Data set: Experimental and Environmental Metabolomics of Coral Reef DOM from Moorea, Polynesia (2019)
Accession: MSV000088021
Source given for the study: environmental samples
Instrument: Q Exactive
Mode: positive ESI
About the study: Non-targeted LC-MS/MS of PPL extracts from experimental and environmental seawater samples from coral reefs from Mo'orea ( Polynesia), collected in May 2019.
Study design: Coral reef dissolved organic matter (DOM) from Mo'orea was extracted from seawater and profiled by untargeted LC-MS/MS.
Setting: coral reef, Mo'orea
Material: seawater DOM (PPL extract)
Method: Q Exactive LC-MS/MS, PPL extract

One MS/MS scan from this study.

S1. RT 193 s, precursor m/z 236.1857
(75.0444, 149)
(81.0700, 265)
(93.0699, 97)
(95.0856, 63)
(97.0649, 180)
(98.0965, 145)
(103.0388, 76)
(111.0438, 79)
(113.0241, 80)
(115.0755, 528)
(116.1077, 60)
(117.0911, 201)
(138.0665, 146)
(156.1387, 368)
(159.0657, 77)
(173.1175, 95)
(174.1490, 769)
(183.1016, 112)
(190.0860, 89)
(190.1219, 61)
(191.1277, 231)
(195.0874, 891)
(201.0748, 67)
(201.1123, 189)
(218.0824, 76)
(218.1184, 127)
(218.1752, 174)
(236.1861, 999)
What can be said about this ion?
Composition C11H26NO4+; not identified further. A better scan would help confirm this.
Peaks: 75.0444: C3H7O2+; 81.0700: C6H9+; 93.0699: C7H9+; 95.0856: C7H11+; 97.0649: C6H9O+; 98.0965: C6H12N+; 103.0388: C4H7O3+; 111.0438: C6H7O2+; 115.0755: C6H11O2+; 116.1077: C6H14NO+; 117.0911: C6H13O2+; 156.1387: C9H18NO+; 173.1175: C9H17O3+; 174.1490: C9H20NO2+; 191.1277: C9H19O4+; 218.1752: C11H24NO3+; 236.1861: C11H26NO4+ precursor
